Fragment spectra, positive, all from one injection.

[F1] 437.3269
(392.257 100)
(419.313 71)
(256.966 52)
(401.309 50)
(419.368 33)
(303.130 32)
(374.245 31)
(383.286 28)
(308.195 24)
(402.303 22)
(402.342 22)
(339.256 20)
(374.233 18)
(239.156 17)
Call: Losses from the precursor: 2 H2O to 401.309. Eluted at 52 s.

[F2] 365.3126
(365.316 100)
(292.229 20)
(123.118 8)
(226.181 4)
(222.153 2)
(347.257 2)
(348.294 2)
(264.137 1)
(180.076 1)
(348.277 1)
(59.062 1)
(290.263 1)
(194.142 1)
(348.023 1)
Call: Small ions: 123.118 C9H15+, 59.062 C2H7N2+. Eluted at 49 s.

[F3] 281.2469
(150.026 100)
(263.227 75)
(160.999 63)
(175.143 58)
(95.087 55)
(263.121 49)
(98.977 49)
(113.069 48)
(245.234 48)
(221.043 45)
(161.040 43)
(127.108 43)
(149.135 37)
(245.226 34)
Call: Losses from the precursor: 2 H2O to 245.226. Eluted at 59 s.

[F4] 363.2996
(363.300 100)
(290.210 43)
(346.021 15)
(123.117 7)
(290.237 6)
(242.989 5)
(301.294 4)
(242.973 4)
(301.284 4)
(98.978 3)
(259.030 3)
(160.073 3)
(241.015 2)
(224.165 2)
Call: The ion is C22H39N2O2+. A better scan would help confirm this. Eluted at 62 s.

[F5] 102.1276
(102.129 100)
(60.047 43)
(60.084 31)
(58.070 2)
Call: Best ion formula, uncertain: C6H16N+. Eluted at 61 s.

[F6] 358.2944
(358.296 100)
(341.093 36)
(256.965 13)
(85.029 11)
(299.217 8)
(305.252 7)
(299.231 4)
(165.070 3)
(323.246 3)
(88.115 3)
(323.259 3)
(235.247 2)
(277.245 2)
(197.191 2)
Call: The ion is C20H40NO4+. Eluted at 47 s.

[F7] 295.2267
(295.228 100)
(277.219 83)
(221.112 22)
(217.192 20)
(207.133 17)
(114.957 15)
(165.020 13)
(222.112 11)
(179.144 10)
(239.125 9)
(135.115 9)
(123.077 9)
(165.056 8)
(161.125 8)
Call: The ion is C18H31O3+. Eluted at 49 s.

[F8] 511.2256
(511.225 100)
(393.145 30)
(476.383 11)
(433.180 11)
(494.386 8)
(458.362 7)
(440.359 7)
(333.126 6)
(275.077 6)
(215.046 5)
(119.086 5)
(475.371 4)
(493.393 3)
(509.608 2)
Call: Losses from the precursor: C6H6 to 433.180. Small ions: 119.086 C9H11+. Eluted at 57 s.

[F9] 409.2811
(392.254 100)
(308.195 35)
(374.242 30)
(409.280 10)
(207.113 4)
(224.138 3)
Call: Best ion formula, uncertain: C21H37N4O4+. Eluted at 48 s.
Chance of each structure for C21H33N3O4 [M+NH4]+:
  CC(C)(C)C(=O)Nc1cc(NC(=O)C(C)(C)C)c(O)c(NC(=O)C(C)(C)C)c1 (in silico) 0.17
  something else 0.83
Peak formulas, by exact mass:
  207.113: C11H15N2O2+
  374.242: C21H32N3O3+ (H2O + NH3 lost)
  392.254: C21H34N3O4+ (NH3 lost)
  409.280: C21H37N4O4+ (precursor)

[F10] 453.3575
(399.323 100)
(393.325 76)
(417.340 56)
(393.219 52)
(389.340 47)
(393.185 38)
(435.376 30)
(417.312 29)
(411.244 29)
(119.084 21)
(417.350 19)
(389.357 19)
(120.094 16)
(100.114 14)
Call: Best ion formula, uncertain: C27H49O5+. Eluted at 55 s.

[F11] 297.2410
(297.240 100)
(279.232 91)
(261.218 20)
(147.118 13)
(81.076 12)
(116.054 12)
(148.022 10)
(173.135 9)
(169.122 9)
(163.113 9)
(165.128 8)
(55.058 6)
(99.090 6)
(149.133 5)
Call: Losses from the precursor: H2O to 279.232. Ranked ion formulas (unconfirmed): C18H33O3+ (32% of fragment height). The first would be C18H32O3 as [M+H]+. If C18H33O3+: fragment formulas: 279.232 C18H31O2+, 169.122 C10H17O2+, 165.128 C11H17O+, 149.133 C11H17+. Eluted at 49 s.

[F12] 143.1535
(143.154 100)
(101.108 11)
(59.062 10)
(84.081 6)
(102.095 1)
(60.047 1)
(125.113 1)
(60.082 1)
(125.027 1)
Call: C8H19N2+; most likely C8H18N2 as [M+H]+. No structure assigned. Likely class: Organonitrogen compounds. Eluted at 54 s.
Chance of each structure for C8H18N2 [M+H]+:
  N,N'-di(propan-2-yl)ethene-1,2-diamine, CC(C)NC=CNC(C)C 0.06
  N,N'-di(propan-2-yl)ethanimidamide, CC(=NC(C)C)NC(C)C 0.06
  something else 0.88
Peak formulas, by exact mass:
  84.081: C5H10N+ (C3H9N lost)
  101.108: C5H13N2+ (C3H6 lost)
  143.154: C8H19N2+ (precursor)

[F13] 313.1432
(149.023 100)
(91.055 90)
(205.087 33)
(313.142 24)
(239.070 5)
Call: Likely Benzyl butyl phthalate, CCCCOC(=O)c1ccccc1C(=O)OCc1ccccc1 or a close isomer (C19H20O4, [M+H]+). Likely class: Benzene and substituted derivatives. Eluted at 59 s.
Chance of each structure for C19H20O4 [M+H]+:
  Benzyl butyl phthalate, CCCCOC(=O)c1ccccc1C(=O)OCc1ccccc1 0.45
  something else 0.55
Peak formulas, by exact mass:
  91.055: C7H7+
  149.023: C8H5O3+ (C11H16O lost)
  205.087: C12H13O3+ (C7H8O lost)
  239.070: C15H11O3+ (C4H10O lost)
  313.142: C19H21O4+ (precursor)

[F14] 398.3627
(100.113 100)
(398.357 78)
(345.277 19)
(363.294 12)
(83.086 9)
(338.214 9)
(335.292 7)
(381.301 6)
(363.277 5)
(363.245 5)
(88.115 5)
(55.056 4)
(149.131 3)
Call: The ion is C24H48NO3+. A better scan would help confirm this. Eluted at 60 s.
Peak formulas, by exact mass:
  83.086: C6H11+
  100.113: C6H14N+

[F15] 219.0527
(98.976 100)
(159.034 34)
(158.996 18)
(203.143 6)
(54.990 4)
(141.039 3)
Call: Reads as metal adduct ion. Eluted at 59 s.

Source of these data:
This injection: run type: pooled QC
Title: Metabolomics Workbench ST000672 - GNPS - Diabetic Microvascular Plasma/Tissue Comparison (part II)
